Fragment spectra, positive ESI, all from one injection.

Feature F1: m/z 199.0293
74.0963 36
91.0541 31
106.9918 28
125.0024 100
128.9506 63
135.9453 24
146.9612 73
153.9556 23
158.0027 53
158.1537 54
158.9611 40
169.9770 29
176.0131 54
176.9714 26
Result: Reads as iron adduct ion (FeC7H13NO2+). Confidence 0.93. RT 322 s.

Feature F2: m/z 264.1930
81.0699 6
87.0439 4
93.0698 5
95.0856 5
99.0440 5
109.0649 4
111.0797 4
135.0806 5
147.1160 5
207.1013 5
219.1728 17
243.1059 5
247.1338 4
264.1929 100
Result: Composition C14H27NNaO2+; not identified further. This ion alone may not settle the call. RT 317 s.

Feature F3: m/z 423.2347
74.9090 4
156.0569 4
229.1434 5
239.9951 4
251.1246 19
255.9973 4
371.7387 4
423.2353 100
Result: Tentative composition C21H36NaO7+. Confidence 0.56. RT 326 s.
Peaks:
  423.2353 = precursor
  251.1246 = C12H20NaO4+ (loss of C9H16O3)
  229.1434 = C12H21O4+ (loss of C9H15NaO3)
  156.0569 = C11H8O+•

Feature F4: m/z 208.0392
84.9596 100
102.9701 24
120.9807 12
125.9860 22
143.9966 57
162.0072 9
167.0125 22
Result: Reads as calcium adduct ion (CaC7H10N3O2+). Confidence 0.63. RT 325 s.

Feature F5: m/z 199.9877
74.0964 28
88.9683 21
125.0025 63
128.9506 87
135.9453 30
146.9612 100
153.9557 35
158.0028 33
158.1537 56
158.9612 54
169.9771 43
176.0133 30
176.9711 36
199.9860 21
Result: Reads as iron adduct ion (FeC5H8N2O3+). Confidence 0.93. RT 307 s.

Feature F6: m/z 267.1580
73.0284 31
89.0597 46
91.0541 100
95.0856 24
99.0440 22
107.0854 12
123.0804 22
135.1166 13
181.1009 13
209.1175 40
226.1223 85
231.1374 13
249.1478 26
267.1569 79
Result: Neutral losses: H2O to 249.1478, 2 H2O to 231.1374, C5H8O4 to 135.1166. Low-mass fragments fit 135.1166 C10H15+, 123.0804 C8H11O+, 107.0854 C8H11+, 99.0440 C5H7O2+, 95.0856 C7H11+, 91.0541 C7H7+, 89.0597 C4H9O2+, 73.0284 C3H5O2+. RT 315 s.

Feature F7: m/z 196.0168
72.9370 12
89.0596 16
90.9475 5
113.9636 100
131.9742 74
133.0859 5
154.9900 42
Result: Reads as iron adduct ion (FeC6H10N3O+). Confidence 0.73. RT 306 s.

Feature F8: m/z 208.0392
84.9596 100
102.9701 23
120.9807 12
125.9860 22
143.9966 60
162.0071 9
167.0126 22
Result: Reads as calcium adduct ion (CaC7H10N3O2+). Confidence 0.63. RT 304 s.

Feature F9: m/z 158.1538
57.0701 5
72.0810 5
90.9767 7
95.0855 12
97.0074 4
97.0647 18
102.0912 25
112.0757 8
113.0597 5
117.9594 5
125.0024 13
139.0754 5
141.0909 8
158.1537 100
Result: Likely formula C9H19NO ([M+H]+, ion C9H20NO+). RT 309 s.

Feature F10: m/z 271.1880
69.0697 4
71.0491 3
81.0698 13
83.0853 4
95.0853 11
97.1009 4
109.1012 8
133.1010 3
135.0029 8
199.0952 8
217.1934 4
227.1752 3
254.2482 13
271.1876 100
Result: Low-mass fragments fit 71.0491 C4H7O+, 69.0697 C5H9+. RT 318 s.

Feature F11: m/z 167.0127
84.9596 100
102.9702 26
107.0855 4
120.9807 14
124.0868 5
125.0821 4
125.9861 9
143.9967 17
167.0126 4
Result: Likely inorganic or metal-containing ion. Confidence 0.80. RT 303 s.

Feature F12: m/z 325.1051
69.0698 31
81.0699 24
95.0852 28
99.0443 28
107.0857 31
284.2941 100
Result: Low-mass fragments fit 107.0857 C8H11+, 99.0443 C5H7O2+, 95.0852 C7H11+, 81.0699 C6H9+, 69.0698 C5H9+. RT 310 s.

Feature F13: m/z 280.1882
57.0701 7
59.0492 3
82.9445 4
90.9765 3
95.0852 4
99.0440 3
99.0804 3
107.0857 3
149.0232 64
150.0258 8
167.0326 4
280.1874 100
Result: Low-mass fragments fit 99.0804 C6H11O+, 95.0852 C7H11+, 57.0701 C4H9+. RT 321 s.

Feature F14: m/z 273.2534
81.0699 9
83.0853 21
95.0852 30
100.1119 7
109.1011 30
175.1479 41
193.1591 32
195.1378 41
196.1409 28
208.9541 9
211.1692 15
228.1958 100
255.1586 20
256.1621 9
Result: Neutral losses: C2H7N to 228.1958. Low-mass fragments fit 109.1011 C8H13+, 100.1119 C6H14N+, 95.0852 C7H11+, 83.0853 C6H11+, 81.0699 C6H9+. RT 298 s.

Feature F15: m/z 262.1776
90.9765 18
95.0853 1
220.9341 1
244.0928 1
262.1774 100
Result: Composition C14H25NNaO2+; not identified further. This ion alone may not settle the call. RT 304 s.

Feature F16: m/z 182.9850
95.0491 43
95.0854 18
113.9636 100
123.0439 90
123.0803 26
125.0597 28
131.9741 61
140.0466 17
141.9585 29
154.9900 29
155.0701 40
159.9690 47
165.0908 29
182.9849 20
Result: Reads as iron adduct ion (FeC5H7N2O2+). Confidence 0.88. RT 305 s.

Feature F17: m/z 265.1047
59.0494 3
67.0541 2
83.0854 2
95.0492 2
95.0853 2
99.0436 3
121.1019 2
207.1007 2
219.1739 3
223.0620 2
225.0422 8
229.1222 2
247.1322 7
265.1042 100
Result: Low-mass fragments fit 99.0436 C5H7O2+, 95.0853 C7H11+, 95.0492 C6H7O+, 83.0854 C6H11+, 67.0541 C5H7+, 59.0494 C3H7O+. RT 301 s.

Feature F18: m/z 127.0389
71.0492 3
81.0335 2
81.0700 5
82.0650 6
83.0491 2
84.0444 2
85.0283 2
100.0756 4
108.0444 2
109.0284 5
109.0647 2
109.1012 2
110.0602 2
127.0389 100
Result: Composition C6H7O3+; not identified further. RT 302 s.

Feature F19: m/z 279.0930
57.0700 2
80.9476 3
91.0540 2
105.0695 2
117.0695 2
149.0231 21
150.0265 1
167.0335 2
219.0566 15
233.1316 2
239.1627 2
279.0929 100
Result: Composition C18H16OP+; not identified further. RT 298 s.

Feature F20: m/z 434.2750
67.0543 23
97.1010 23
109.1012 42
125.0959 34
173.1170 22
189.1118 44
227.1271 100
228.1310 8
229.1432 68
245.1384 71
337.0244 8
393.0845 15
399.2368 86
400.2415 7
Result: Likely formula C21H36O8 ([M+NH4]+, ion C21H40NO8+). Confidence 0.95. RT 308 s.
Peaks:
  399.2368 = C21H35O7+ (loss of H2O + NH3)
  245.1384 = C12H21O5+ (loss of C9H19NO3)
  229.1432 = C12H21O4+
  227.1271 = C12H19O4+
  189.1118 = C9H17O4+
  173.1170 = C9H17O3+
  125.0959 = C8H13O+
  109.1012 = C8H13+
  97.1010 = C7H13+
  67.0543 = C5H7+

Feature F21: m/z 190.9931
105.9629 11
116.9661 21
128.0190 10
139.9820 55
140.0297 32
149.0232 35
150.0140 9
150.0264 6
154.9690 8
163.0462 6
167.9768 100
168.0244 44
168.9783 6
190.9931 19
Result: Likely inorganic or metal-containing ion. Confidence 0.80. RT 300 s.

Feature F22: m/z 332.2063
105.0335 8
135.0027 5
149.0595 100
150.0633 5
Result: Ranked ion formulas (unconfirmed): C16H30NO6+ (63% of fragment height). If C16H30NO6+: assigned ions: 149.0595 C9H9O2+, 105.0335 C7H5O+. RT 323 s.

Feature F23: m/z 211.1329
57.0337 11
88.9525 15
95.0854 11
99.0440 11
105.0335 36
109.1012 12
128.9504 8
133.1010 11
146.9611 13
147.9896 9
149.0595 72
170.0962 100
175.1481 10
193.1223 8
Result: Likely formula C12H18O3 ([M+H]+, ion C12H19O3+). This scan alone may not settle the call. Confidence 0.88. RT 322 s.
Peaks:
  193.1223 = C12H17O2+ (loss of H2O)
  149.0595 = C9H9O2+ (loss of C3H10O)
  133.1010 = C10H13+ (loss of C2H6O3)
  109.1012 = C8H13+ (loss of C4H6O3)
  105.0335 = C7H5O+ (loss of C5H14O2)
  99.0440 = C5H7O2+ (loss of C7H12O)
  95.0854 = C7H11+ (loss of C5H8O3)
  57.0337 = C3H5O+ (loss of C9H14O2)

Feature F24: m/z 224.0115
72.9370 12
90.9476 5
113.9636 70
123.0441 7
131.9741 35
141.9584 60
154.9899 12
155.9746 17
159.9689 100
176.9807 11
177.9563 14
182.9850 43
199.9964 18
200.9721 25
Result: Reads as iron adduct ion (FeC7H10N3O2+). Confidence 0.86. RT 297 s.

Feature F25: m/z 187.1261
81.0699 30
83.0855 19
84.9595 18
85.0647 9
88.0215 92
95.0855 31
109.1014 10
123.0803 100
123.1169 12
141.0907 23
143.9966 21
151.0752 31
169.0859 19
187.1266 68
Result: Tentative composition C9H19N2S+. RT 313 s.

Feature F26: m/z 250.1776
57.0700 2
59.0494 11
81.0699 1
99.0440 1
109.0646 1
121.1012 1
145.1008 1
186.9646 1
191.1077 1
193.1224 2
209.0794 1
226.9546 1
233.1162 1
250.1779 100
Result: Low-mass fragments fit 99.0440 C5H7O2+, 81.0699 C6H9+, 59.0494 C3H7O+, 57.0700 C4H9+. RT 314 s.

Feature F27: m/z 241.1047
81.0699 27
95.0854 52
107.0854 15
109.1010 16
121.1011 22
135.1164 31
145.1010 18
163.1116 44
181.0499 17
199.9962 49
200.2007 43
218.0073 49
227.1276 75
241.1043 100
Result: Low-mass fragments fit 135.1164 C10H15+, 109.1010 C8H13+, 95.0854 C7H11+, 81.0699 C6H9+. RT 302 s.

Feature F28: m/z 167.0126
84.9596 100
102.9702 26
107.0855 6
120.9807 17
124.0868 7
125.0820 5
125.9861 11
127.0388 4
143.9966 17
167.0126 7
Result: Likely inorganic or metal-containing ion. Confidence 0.80. RT 324 s.

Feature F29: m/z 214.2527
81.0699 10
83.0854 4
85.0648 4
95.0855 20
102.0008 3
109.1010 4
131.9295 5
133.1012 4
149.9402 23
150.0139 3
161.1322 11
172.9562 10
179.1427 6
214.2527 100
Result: Tentative composition C14H32N+. RT 329 s.

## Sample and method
Acquired on: Q Exactive
Sample: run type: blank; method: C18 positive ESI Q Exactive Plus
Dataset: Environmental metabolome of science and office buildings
